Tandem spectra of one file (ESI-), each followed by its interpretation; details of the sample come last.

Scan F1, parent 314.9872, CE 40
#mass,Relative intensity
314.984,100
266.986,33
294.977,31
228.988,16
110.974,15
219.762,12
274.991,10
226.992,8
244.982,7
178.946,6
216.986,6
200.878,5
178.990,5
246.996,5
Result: Ion formula probably C14H7ClF3OS-. The spectrum may be mixed. Eluted at 6.9 min.

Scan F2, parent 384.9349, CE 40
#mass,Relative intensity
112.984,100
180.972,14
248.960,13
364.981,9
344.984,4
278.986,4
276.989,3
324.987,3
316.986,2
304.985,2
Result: Reads as salt cluster ion (C6O6F9Na2-). (p = 0.96). Eluted at 6.9 min.

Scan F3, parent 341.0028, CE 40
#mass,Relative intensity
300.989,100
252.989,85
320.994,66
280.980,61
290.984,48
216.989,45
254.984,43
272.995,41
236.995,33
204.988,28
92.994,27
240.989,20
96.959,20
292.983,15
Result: Mass differences fit HF to 320.994, C2H4O2 to 280.980. No confident formula. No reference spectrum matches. Eluted at 6.9 min.

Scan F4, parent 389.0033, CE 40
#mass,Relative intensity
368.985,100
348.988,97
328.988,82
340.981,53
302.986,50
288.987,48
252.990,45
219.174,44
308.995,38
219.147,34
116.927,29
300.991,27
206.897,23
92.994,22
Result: Reads as inorganic or metal-containing ion. A better scan would help confirm this. (p = 0.78) The spectrum may be mixed. Eluted at 6.9 min.

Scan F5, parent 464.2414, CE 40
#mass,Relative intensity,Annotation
267.197,100,
464.237,42,C21H39NO8P- (precursor)
296.267,21,
78.958,16,O3P-
196.037,8,C5H11NO5P-
267.232,7,C17H31O2-
140.011,5,C2H7NO4P-
295.264,5,C19H35O2-
268.199,3,
214.048,3,
223.206,2,
Result: Likely the lipid PE 16:1 (C21H40NO8P, [M-H]-). (p = 0.88). Eluted at 6.9 min.

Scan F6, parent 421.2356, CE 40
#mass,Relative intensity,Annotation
253.217,100,C16H29O2-
152.995,49,C3H6O5P-
78.958,39,O3P-
421.240,24,
380.981,15,
400.982,13,
314.985,12,
340.988,11,
148.956,10,
352.981,9,
264.988,9,
360.994,7,
290.987,6,
284.932,5,
Result: Likely the lipid LPA 17:1 (C20H39O7P, [M-H]-). (p = 0.79) The spectrum may be mixed. Eluted at 6.9 min.

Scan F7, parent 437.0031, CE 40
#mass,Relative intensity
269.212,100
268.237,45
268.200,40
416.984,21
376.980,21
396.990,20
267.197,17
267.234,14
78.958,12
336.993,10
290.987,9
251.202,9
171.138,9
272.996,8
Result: No confident formula. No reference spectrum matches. The spectrum may be mixed. Eluted at 6.9 min.

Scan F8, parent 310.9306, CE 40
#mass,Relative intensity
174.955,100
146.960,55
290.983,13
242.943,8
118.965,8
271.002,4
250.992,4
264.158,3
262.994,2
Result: Reads as inorganic or metal-containing ion. (p = 0.80). Eluted at 6.9 min.

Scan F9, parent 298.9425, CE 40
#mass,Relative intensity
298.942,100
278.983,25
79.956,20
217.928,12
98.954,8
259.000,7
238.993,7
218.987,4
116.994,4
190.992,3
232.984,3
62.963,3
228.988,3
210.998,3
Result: Reads as inorganic or metal-containing ion. A better scan would help confirm this. (p = 0.78). Eluted at 6.9 min.

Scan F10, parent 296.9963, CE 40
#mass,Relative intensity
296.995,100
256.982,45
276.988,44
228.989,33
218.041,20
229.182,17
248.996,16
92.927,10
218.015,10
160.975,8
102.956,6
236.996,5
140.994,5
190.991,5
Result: Reads as inorganic or metal-containing ion. A better scan would help confirm this. (p = 0.78). Eluted at 6.9 min.

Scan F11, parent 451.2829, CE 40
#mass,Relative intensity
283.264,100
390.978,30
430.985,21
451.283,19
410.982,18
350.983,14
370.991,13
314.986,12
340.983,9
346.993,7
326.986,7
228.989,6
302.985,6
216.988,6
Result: C22H44O7P-; most likely C22H45O7P as [M-H]-. No structure assigned. The spectrum may be mixed. Eluted at 6.9 min.

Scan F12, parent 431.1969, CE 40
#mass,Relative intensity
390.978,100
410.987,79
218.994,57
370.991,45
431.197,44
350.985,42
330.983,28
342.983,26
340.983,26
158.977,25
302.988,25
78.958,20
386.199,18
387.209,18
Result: Ion formula C18H37ClO7P-; adduct and structure open. This ion alone may not settle the call. Much of the strong signal is not assigned to this ion. The spectrum may be mixed. Eluted at 6.9 min.

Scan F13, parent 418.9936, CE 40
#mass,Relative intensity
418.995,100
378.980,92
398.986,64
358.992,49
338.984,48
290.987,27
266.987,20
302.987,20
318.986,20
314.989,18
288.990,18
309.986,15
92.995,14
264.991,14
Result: Reads as metal adduct ion. (p = 0.58) The spectrum may be mixed. Eluted at 6.9 min.

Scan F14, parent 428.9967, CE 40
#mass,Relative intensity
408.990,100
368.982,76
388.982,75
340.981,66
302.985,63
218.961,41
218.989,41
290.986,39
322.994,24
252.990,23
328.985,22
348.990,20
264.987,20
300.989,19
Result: Reads as inorganic or metal-containing ion. A better scan would help confirm this. (p = 0.78) The spectrum may be mixed. Eluted at 6.9 min.

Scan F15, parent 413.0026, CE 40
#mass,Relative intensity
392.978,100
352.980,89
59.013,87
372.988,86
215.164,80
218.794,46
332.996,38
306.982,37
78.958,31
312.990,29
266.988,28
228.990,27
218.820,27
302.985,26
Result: Mass differences fit C2H4O2 to 352.980. No confident formula. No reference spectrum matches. The spectrum may be mixed. Eluted at 6.9 min.

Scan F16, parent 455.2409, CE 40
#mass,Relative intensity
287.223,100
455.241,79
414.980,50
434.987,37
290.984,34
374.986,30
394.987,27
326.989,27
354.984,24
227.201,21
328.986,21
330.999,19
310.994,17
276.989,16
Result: Ion formula C20H40O9P-; adduct and structure open. This ion alone may not settle the call. Much of the strong signal is not assigned to this ion. The spectrum may be mixed. Eluted at 6.9 min.

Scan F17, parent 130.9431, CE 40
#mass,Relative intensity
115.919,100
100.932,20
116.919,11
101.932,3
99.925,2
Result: Reads as inorganic or metal-containing ion. (p = 0.80). Eluted at 6.9 min.

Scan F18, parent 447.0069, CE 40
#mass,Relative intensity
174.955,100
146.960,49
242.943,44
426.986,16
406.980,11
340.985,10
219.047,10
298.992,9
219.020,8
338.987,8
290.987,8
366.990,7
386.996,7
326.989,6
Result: Reads as inorganic or metal-containing ion. (p = 0.80) The spectrum may be mixed. Eluted at 6.9 min.

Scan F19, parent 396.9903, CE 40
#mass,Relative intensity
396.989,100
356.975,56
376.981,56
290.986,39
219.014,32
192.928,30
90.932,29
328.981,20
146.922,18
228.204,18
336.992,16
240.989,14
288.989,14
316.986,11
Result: Reads as inorganic or metal-containing ion. A better scan would help confirm this. (p = 0.78) The spectrum may be mixed. Eluted at 6.9 min.

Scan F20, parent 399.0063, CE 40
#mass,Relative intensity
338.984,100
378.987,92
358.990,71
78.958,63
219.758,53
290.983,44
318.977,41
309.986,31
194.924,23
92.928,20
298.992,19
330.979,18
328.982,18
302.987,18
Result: Reads as inorganic or metal-containing ion. A better scan would help confirm this. (p = 0.78) The spectrum may be mixed. Eluted at 6.9 min.

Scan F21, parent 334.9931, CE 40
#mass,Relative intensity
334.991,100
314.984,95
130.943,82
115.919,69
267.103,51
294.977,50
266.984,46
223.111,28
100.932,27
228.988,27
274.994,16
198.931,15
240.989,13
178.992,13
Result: Reads as inorganic or metal-containing ion. A better scan would help confirm this. (p = 0.78) The spectrum may be mixed. Eluted at 6.9 min.

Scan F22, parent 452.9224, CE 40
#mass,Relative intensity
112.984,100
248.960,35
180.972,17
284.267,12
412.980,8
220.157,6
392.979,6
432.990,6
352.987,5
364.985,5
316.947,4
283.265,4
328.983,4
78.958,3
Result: Reads as inorganic or metal-containing ion. (p = 0.80). Eluted at 7.0 min.

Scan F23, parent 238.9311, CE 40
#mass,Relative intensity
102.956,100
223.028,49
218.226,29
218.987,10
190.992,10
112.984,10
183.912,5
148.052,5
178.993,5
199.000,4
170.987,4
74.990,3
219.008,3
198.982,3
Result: Reads as salt cluster ion (C3H3O6ClNa3-). (p = 0.93). Eluted at 7.0 min.

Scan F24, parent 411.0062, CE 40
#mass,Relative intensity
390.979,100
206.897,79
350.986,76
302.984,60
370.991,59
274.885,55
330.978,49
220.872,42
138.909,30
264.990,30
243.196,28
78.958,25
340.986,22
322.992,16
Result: Reads as inorganic or metal-containing ion. (p = 0.80) The spectrum may be mixed. Eluted at 7.0 min.

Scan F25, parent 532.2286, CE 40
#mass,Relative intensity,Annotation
267.197,100,
464.233,67,
296.267,27,
78.958,25,O3P-
267.232,16,C17H31O2-
196.038,13,
295.264,9,C19H35O2-
140.011,7,
327.992,6,
78.953,5,
308.995,5,
298.336,4,
223.205,4,C15H27O-
122.958,4,
Result: Likely the lipid PE 16:1 (C21H40NO8P, [M-H+HCOONa]-). This ion alone may not settle the call. (p = 0.80). Eluted at 7.0 min.

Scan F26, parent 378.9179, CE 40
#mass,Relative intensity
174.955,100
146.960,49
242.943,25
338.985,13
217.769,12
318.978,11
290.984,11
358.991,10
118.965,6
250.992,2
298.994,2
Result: Reads as inorganic or metal-containing ion. (p = 0.80). Eluted at 7.0 min.

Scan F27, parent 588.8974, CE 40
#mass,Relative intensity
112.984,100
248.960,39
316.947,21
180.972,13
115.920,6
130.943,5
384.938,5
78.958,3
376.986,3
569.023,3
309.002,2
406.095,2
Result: Reads as inorganic or metal-containing ion. (p = 0.80). Eluted at 7.0 min.

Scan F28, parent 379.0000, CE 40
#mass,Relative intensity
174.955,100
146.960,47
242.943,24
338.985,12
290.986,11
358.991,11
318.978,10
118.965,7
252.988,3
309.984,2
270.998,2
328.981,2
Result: Reads as inorganic or metal-containing ion. (p = 0.80) The spectrum may be mixed. Eluted at 7.0 min.

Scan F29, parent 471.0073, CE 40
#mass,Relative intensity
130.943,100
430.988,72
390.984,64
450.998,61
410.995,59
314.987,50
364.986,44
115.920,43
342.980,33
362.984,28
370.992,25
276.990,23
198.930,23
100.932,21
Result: Reads as inorganic or metal-containing ion. A better scan would help confirm this. (p = 0.75) The spectrum may be mixed. Eluted at 7.0 min.

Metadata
Species: Edwardsiella tarda
Acquired on: Agilent 6470A
Sample metadata: treatment: control (no arginine); material: Bacterial cells; strain: ATCC 15947; medium: M9 minimal medium; time: 5 h; chromatography: Normal phase; Agilent ZORBAX Eclipse Plus C18 (100 x 2.1 mm, 3.5 µm)
Project: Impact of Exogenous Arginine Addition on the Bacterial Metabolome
